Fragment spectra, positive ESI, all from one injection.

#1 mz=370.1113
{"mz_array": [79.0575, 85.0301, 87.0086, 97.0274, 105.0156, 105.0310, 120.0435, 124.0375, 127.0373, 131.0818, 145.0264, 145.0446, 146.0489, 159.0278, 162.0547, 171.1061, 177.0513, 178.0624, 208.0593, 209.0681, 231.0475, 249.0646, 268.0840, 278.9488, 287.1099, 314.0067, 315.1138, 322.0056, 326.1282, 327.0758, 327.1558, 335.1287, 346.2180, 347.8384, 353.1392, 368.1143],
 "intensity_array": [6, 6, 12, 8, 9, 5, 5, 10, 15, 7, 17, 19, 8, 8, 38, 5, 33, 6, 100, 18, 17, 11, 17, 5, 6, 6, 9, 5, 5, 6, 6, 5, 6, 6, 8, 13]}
Mass differences fit C6H10O5 to 208.0593. Small ions: 87.0086 C3H3O3+. No formula scored well. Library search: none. RT 87 s.

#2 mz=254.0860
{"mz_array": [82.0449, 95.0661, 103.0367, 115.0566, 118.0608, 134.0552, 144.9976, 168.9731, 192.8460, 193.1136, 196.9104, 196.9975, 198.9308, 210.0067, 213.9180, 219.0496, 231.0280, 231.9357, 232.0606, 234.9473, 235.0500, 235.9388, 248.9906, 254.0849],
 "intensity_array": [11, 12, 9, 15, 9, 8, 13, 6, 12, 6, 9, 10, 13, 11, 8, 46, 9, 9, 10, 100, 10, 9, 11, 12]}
Mass differences fit H2O + NH3 to 219.0496. Small ions: 103.0367 C4H7O3+. No formula scored well. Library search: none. RT 52 s.

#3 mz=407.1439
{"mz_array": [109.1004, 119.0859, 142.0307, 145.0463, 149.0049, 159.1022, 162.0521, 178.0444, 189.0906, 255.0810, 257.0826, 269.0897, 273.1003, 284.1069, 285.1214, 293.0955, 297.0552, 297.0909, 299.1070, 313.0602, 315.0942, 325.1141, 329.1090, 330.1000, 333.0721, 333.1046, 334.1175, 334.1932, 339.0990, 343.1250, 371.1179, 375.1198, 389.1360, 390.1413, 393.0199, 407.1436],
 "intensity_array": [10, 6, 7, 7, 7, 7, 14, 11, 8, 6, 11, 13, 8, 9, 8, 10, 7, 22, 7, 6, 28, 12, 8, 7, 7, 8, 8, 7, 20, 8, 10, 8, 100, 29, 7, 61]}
Formula candidates: C20H27N2O3S2+ (96% of fragment height). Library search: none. RT 120 s.

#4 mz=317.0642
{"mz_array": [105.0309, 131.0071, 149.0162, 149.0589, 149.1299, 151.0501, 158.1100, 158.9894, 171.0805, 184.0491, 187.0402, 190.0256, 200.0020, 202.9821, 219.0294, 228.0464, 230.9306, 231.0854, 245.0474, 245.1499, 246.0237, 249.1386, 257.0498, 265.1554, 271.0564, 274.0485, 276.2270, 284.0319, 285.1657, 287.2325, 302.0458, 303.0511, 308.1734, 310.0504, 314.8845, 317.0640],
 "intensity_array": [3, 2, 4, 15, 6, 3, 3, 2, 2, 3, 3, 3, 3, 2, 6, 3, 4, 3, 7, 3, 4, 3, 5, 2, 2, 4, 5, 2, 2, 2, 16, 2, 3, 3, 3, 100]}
Best ion formula, uncertain: C16H13O7+. RT 250 s.

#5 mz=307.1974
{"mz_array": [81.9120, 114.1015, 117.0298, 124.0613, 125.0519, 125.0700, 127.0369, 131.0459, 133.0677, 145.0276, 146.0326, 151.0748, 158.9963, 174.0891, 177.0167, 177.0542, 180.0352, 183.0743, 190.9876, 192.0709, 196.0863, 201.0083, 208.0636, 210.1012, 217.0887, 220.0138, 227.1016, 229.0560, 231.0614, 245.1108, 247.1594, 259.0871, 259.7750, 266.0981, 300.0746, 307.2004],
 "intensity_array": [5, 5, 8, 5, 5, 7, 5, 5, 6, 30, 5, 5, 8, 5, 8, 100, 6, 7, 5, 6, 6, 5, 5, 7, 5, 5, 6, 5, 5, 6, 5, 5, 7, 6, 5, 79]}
Formula candidates: C17H27N2O3+ (51% of fragment height). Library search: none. RT 108 s.

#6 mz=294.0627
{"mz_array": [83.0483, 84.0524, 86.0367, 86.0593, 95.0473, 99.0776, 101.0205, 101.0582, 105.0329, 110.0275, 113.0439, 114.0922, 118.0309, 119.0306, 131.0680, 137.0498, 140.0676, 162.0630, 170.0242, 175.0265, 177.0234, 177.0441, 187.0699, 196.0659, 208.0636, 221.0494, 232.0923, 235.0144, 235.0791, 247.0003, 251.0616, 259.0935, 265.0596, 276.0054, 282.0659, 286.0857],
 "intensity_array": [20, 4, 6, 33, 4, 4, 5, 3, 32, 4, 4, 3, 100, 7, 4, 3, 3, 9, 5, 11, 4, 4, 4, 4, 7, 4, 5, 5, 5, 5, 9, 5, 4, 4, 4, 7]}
Mass differences fit C6H8O6 to 118.0309. Small ions: 86.0593 C4H8NO+. No formula scored well. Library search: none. RT 71 s.

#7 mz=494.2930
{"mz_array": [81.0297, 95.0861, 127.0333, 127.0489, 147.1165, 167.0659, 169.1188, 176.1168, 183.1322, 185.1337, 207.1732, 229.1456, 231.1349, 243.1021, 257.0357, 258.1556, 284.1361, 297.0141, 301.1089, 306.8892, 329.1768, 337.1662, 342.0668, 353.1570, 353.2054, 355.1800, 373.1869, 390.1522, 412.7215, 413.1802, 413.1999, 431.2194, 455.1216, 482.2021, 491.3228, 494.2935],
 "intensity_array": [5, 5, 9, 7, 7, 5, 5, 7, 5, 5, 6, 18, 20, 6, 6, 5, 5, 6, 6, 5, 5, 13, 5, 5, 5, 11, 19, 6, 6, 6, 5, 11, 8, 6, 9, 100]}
Small ions: 147.1165 C11H15+, 95.0861 C7H11+. No formula scored well. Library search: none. RT 255 s.

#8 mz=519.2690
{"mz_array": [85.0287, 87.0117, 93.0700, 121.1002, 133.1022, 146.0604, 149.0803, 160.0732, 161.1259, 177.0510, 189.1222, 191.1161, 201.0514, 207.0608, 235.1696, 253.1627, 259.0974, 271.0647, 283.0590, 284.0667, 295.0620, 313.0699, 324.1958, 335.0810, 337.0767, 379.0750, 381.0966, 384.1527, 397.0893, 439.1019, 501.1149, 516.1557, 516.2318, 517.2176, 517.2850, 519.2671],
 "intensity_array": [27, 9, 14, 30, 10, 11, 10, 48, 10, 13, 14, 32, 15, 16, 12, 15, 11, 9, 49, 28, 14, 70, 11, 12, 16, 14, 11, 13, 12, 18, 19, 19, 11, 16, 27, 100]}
Small ions: 93.0700 C7H9+, 85.0287 C4H5O2+. No formula scored well. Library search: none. RT 156 s.

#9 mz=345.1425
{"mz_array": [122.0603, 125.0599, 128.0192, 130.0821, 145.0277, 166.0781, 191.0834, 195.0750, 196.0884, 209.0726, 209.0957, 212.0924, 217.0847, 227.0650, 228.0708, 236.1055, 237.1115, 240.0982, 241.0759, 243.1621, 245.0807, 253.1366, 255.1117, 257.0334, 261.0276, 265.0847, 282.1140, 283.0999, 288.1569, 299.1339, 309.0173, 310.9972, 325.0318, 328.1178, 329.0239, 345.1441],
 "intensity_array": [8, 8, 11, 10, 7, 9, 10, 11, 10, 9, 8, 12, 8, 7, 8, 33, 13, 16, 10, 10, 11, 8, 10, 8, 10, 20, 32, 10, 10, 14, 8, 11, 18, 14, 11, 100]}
Best ion formula, uncertain: C18H21N2O5+. Estimated probability 0.60. RT 67 s.
Fragment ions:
- 345.1441 C18H21N2O5+ (precursor)
- 328.1178 C18H18NO5+ loss of NH3
- 299.1339 C17H19N2O3+ loss of CH2O2
- 265.0847 C17H13O3+ loss of CH8N2O2
- 255.1117 C15H15N2O2+ loss of C3H6O3
- 245.0807 C14H13O4+
- 241.0759 C17H9N2+
- 236.1055 C16H14NO+
- 227.0650 C9H11N2O5+
- 217.0847 C13H13O3+
- 209.0957 C15H13O+
- 195.0750 C9H11N2O3+
- 191.0834 C15H11+
- 145.0277 C9H5O2+
- 125.0599 C7H9O2+
- 122.0603 C7H8NO+

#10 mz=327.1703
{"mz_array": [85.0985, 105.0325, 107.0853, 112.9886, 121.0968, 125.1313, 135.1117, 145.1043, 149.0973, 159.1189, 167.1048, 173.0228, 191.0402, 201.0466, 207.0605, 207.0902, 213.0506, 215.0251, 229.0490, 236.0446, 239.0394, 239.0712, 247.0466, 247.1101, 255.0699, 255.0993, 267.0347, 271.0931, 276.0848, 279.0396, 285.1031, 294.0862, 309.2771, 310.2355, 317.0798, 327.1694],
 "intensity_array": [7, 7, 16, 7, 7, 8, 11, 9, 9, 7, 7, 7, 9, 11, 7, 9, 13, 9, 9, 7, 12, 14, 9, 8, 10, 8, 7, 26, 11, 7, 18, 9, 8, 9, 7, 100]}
Small ions: 125.1313 C9H17+, 107.0853 C8H11+. No formula scored well. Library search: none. RT 193 s.

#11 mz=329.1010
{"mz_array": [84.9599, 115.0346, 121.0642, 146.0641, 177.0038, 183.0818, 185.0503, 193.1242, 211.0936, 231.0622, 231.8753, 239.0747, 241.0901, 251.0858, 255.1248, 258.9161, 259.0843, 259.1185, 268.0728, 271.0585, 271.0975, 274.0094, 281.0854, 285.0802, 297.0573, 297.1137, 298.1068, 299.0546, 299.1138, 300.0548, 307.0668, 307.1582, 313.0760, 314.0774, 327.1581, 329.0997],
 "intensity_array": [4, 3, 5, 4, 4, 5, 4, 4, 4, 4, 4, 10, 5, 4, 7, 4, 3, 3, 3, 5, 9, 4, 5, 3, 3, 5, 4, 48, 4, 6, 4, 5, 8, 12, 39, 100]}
Best ion formula, uncertain: C18H17O6+. RT 225 s.

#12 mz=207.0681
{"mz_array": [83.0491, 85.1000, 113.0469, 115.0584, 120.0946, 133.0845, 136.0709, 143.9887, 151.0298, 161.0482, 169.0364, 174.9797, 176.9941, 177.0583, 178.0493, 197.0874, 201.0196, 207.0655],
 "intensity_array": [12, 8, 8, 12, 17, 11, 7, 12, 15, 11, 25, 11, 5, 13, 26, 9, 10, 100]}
Mass differences fit CH2O to 177.0583. Small ions: 85.1000 C6H13+. No formula scored well. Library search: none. RT 58 s.

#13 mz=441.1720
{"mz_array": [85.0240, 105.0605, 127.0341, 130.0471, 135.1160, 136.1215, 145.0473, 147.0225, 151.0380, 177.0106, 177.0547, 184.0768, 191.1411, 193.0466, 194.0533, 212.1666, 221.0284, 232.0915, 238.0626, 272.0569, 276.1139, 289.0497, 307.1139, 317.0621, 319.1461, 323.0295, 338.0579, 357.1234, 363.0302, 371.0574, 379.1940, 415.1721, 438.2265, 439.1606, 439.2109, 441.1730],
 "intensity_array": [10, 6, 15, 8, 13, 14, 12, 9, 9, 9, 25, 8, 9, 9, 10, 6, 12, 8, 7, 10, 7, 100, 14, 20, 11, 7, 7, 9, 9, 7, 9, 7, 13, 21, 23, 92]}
Best ion formula, uncertain: C19H30NaO10+. Estimated probability 0.59. RT 117 s.
Fragment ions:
- 441.1730 C19H30NaO10+ (precursor)
- 319.1461 C16H24NaO5+
- 289.0497 C9H14NaO9+
- 221.0284 C7H9O8+
- 177.0547 C10H9O3+
- 151.0380 C8H7O3+
- 135.1160 C10H15+
- 127.0341 C4H8NaO3+
- 85.0240 C2H6NaO2+

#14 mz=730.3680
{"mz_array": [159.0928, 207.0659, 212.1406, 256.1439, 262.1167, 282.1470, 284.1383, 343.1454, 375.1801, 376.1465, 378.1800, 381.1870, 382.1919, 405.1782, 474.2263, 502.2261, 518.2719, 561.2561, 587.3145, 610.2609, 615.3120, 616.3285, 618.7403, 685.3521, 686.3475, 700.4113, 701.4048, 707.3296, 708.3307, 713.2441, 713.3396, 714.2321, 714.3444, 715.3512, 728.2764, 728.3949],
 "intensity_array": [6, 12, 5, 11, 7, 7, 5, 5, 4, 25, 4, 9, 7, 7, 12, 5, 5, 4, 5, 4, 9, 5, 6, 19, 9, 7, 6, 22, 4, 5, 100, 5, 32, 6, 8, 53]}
Best ion formula, uncertain: C37H48N9O7+. Another ion of the same compound would help confirm this. Estimated probability 0.82. RT 237 s.
Fragment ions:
- 713.3396 C37H45N8O7+ loss of NH3
- 610.2609 C34H36N5O6+
- 212.1406 C15H18N+
- 207.0659 C12H7N4+

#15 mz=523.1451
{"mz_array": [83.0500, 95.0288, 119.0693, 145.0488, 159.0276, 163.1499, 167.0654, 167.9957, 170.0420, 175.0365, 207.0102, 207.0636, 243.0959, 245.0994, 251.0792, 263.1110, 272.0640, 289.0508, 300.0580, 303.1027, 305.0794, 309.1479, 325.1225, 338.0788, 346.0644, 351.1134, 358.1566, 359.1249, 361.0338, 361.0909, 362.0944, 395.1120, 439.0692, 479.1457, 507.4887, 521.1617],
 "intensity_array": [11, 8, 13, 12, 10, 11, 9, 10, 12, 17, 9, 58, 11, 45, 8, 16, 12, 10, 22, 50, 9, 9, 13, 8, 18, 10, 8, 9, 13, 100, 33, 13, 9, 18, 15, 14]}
Best ion formula, uncertain: C24H27O13+. Estimated probability 0.58. RT 163 s.
Fragment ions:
- 361.0909 C18H17O8+
- 359.1249 C23H19O4+
- 309.1479 C20H21O3+
- 303.1027 C13H19O8+
- 289.0508 C11H13O9+
- 263.1110 C11H19O7+
- 245.0994 C11H17O6+
- 207.0636 C11H11O4+
- 207.0102 C6H7O8+
- 175.0365 C10H7O3+
- 159.0276 C6H7O5+
- 145.0488 C6H9O4+
- 119.0693 C5H11O3+
- 83.0500 C5H7O+

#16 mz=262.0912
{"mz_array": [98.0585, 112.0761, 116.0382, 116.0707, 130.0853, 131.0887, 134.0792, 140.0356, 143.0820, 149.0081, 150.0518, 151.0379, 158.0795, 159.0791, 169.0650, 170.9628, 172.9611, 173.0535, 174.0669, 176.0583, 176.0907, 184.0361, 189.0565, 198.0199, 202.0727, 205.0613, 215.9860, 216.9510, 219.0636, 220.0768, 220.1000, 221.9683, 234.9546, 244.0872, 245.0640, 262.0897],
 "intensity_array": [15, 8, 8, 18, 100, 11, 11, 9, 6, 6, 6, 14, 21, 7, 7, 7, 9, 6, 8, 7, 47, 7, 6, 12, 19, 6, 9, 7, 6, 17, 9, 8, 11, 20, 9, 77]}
Best ion formula, uncertain: C10H16NO7+. Likely class: Carboxylic acids and derivatives. Estimated probability 0.60. RT 56 s.
Fragment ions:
- 262.0897 C10H16NO7+ (precursor)
- 245.0640 C10H13O7+ loss of NH3
- 176.0907 C7H14NO4+ loss of C3H2O3
- 158.0795 C7H12NO3+
- 151.0379 C8H7O3+
- 149.0081 C4H5O6+
- 134.0792 C5H12NO3+
- 130.0853 C6H12NO2+
- 116.0707 C5H10NO2+
- 112.0761 C6H10NO+
- 98.0585 C5H8NO+

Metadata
Organism or sample type: Citrus sinensis
Instrument: maXis 4G
Study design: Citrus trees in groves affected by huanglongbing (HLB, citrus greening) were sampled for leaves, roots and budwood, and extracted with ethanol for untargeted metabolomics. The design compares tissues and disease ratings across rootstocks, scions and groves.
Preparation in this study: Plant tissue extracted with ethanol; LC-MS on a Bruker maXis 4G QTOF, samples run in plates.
Material: Budwood
Strain: Valencia
Hlb disease rating: 5
Genotype: rootstock: Swingle
Data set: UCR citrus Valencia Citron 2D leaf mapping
